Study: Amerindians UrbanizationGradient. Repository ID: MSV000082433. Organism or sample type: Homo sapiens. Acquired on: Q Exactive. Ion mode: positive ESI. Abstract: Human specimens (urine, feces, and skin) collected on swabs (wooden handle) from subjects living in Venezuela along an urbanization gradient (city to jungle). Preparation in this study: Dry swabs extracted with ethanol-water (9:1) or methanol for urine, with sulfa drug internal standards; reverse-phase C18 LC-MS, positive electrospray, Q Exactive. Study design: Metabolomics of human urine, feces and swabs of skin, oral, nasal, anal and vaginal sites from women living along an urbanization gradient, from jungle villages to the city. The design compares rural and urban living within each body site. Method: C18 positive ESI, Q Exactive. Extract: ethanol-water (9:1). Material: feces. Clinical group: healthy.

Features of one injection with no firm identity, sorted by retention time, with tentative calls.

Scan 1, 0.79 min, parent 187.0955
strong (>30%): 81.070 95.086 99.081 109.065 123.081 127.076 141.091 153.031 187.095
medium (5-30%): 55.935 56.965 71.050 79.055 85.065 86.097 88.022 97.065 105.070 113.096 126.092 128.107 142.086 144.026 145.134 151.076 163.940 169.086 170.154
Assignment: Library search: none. No formula scored well. Precursor loses H2O to 169.086, 2 H2O to 151.076, CH2O2 to 141.091, C2H4O2 to 127.076. Small ions: 95.086 C7H11+, 81.070 C6H9+, 79.055 C6H7+, 71.050 C4H7O+.

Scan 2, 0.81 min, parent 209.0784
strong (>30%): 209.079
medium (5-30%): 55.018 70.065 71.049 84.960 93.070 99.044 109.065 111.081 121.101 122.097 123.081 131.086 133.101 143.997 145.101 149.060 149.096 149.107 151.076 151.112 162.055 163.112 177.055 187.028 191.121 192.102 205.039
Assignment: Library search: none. No formula scored well. Small ions: 99.044 C5H7O2+, 93.070 C7H9+, 71.049 C4H7O+, 70.065 C4H8N+, 55.018 C3H3O+. Possible markers: 70.065 (proline immonium).

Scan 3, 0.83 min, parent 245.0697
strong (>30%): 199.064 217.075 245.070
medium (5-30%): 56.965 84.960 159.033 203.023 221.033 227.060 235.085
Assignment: Reads as metal adduct ion.

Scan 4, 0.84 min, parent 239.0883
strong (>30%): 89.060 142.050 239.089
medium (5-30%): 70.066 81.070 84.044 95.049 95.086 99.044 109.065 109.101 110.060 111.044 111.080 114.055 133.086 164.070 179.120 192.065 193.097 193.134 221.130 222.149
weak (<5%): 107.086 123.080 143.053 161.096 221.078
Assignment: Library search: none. No formula scored well. Small ions: 109.101 C8H13+, 107.086 C8H11+, 95.086 C7H11+, 89.060 C4H9O2+, 81.070 C6H9+. Possible markers: 89.060 (polyethylene glycol unit).

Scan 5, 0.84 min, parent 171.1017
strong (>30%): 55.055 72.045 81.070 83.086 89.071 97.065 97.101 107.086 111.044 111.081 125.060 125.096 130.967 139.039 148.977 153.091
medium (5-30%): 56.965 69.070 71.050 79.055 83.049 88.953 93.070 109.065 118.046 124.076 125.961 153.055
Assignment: Likely formula C9H14O3 ([M+H]+, ion C9H15O3+).
Annotated peaks: 153.091 C9H13O2+ (H2O lost) | 125.060 C7H9O2+ (C2H6O lost) | 111.081 C7H11O+ (C2H4O2 lost) | 111.044 C6H7O2+ (C3H8O lost) | 109.065 C7H9O+ (C2H6O2 lost) | 107.086 C8H11+ (CH2O2 + H2O lost) | 97.101 C7H13+ (C2H2O3 lost) | 97.065 C6H9O+ (C3H6O2 lost) | 93.070 C7H9+ (C2H6O3 lost) | 83.086 C6H11+ (C3H4O3 lost) | 83.049 C5H7O+ (C4H8O2 lost) | 81.070 C6H9+ (C3H6O3 lost) | 79.055 C6H7+ (C3H8O3 lost) | 71.050 C4H7O+ (C5H8O2 lost) | 69.070 C5H9+ (C4H6O3 lost) | 55.055 C4H7+ (C5H8O3 lost)

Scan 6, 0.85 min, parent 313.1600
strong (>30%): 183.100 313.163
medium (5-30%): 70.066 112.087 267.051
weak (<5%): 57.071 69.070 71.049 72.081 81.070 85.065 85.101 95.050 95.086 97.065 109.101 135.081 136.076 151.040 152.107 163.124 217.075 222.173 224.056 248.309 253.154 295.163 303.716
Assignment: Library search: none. No formula scored well. Small ions: 109.101 C8H13+, 95.086 C7H11+, 95.050 C6H7O+, 85.101 C6H13+, 85.065 C5H9O+, 81.070 C6H9+, 72.081 C4H10N+, 71.049 C4H7O+, 70.066 C4H8N+, 69.070 C5H9+, 57.071 C4H9+. Possible markers: 70.066 (proline immonium).

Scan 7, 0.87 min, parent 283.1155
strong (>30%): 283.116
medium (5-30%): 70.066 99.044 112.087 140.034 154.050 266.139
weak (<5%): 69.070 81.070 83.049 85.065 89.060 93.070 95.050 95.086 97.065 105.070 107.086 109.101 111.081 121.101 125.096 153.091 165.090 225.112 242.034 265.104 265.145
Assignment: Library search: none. No formula scored well. Precursor loses H2O to 265.104. Small ions: 111.081 C7H11O+, 109.101 C8H13+, 107.086 C8H11+, 105.070 C8H9+, 97.065 C6H9O+, 95.086 C7H11+, 95.050 C6H7O+, 93.070 C7H9+, 89.060 C4H9O2+, 85.065 C5H9O+, 83.049 C5H7O+, 81.070 C6H9+, 70.066 C4H8N+, 69.070 C5H9+. Possible markers: 89.060 (polyethylene glycol unit), 70.066 (proline immonium).

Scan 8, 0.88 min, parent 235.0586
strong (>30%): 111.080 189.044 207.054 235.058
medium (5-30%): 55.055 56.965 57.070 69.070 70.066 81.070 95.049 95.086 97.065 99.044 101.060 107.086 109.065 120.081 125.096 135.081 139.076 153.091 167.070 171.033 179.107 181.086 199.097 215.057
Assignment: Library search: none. No formula scored well. Small ions: 107.086 C8H11+, 95.086 C7H11+, 81.070 C6H9+, 70.066 C4H8N+, 69.070 C5H9+, 57.070 C4H9+, 55.055 C4H7+.
